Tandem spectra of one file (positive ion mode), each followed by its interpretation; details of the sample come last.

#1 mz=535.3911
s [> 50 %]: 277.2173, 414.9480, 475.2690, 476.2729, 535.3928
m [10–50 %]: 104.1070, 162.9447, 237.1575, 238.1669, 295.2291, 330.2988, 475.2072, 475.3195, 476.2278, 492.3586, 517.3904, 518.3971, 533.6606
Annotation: Fragments with one fitting formula: 104.1070 C5H14NO+. Eluted at 2.0 min.

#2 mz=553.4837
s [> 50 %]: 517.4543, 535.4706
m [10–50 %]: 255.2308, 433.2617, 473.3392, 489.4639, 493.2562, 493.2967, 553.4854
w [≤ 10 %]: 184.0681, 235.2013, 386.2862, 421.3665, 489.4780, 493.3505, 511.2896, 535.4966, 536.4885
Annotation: Peaks explained: 535.4706 C34H63O4+, 421.3665 C27H49O3+, 255.2308 C16H31O2+. Best ion formula, uncertain: C34H65O5+. Eluted at 4.2 min.

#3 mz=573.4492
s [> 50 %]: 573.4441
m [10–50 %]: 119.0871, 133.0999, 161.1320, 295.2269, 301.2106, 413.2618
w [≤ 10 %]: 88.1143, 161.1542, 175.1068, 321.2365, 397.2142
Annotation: Fragments with one fitting formula: 161.1542 C9H21O2+, 161.1320 C12H17+. Eluted at 3.8 min.

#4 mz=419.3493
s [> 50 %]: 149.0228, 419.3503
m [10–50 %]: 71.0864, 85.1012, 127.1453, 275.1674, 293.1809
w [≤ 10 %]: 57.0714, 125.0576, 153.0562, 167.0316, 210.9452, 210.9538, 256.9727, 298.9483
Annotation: Fragments with one fitting formula: 85.1012 C6H13+, 71.0864 C5H11+. Eluted at 5.0 min.

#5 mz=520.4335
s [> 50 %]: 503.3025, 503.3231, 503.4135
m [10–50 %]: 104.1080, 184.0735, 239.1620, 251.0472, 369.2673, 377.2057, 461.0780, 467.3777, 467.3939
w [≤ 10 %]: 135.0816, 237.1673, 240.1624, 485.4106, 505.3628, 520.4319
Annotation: Fragments with one fitting formula: 135.0816 C9H11O+, 104.1080 C5H14NO+. Eluted at 3.0 min.

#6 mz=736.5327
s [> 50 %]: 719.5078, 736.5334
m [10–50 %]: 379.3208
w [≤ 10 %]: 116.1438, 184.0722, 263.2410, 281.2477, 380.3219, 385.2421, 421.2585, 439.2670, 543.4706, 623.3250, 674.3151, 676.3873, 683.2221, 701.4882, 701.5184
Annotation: Losses from the precursor: NH3 to 719.5078. Main product ions: 719.5078 C42H71O9+, 379.3208 C24H43O3+. Best ion formula, uncertain: C42H74NO9+. (p = 0.53). Eluted at 4.9 min.

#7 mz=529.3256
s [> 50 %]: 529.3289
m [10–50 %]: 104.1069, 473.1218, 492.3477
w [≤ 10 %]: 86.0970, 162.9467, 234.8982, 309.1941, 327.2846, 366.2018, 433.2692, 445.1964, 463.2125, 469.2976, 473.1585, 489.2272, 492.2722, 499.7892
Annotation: Fragments with one fitting formula: 104.1069 C5H14NO+, 86.0970 C5H12N+. Eluted at 2.0 min.

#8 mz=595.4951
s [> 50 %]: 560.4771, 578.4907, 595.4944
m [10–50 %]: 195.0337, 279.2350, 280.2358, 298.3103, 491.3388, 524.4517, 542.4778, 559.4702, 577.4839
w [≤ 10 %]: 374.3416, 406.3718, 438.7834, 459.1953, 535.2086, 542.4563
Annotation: Losses from the precursor: H2O to 577.4839. Best ion formula, uncertain: C36H67O6+. The call may need more than this one scan. (p = 0.53). Eluted at 3.7 min.

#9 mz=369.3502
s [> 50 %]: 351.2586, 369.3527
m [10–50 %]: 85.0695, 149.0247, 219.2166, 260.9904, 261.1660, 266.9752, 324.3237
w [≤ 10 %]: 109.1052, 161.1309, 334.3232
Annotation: Best ion formula, uncertain: C27H45+. Possibly formed in the source. Eluted at 4.2 min.

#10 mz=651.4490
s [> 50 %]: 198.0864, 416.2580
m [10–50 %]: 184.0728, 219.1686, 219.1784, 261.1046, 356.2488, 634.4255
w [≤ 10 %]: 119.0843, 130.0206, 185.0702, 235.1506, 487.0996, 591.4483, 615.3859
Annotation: Losses from the precursor: NH3 to 634.4255. Fragment formulas: 634.4255 C36H61NO6P+, 416.2580 C21H39NO5P+, 185.0702 C11H9N2O+, 184.0728 C5H15NO4P+. Best ion formula, uncertain: C36H64N2O6P+. (p = 0.63). Eluted at 4.6 min.

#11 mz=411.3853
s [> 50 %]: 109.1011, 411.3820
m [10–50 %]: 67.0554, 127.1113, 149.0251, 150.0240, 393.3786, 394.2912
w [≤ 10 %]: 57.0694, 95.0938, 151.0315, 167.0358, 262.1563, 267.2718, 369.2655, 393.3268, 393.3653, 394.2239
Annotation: Best ion formula, uncertain: C26H51O3+. This scan alone may not settle the call. (p = 0.81). Eluted at 4.6 min.

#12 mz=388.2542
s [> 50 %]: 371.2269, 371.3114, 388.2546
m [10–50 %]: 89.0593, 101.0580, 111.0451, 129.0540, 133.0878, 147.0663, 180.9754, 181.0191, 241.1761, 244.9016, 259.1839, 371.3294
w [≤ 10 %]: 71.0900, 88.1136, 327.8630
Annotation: Losses from the precursor: NH3 to 371.2269. Fragment formulas: 371.2269 C16H35O9+, 147.0663 C6H11O4+, 129.0540 C6H9O3+, 111.0451 C6H7O2+. Likely Octaethylene glycol, OCCOCCOCCOCCOCCOCCOCCOCCO or a close isomer (C16H34O9, [M+NH4]+). (p = 0.72). Eluted at 3.8 min.
Candidates for C16H34O9 [M+NH4]+, with the chance of each: Octaethylene glycol, OCCOCCOCCOCCOCCOCCOCCOCCO, p=0.36; something else, p=0.64

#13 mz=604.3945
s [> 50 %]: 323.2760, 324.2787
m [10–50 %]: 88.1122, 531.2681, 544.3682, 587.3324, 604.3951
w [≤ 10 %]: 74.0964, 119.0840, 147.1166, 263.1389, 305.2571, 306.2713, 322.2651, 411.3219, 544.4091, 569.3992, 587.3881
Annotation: Fragments with one fitting formula: 88.1122 C5H14N+, 74.0964 C4H12N+. Eluted at 3.0 min.

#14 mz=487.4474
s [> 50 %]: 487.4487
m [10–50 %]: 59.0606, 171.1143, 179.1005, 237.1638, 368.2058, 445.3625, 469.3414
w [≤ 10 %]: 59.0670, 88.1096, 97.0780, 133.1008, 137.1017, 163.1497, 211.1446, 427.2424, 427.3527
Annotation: Fragments with one fitting formula: 133.1008 C10H13+, 59.0606 C2H7N2+. Eluted at 4.6 min.

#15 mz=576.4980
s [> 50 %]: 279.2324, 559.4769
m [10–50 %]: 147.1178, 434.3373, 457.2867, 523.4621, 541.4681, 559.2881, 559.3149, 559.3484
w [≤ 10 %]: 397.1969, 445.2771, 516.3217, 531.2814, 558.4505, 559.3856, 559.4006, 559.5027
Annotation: Best ion formula, uncertain: C36H66NO4+. This scan alone may not settle the call. Eluted at 3.7 min.

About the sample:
Organism or sample type: Homo sapiens
Clinical group: control
Material: plasma
Title: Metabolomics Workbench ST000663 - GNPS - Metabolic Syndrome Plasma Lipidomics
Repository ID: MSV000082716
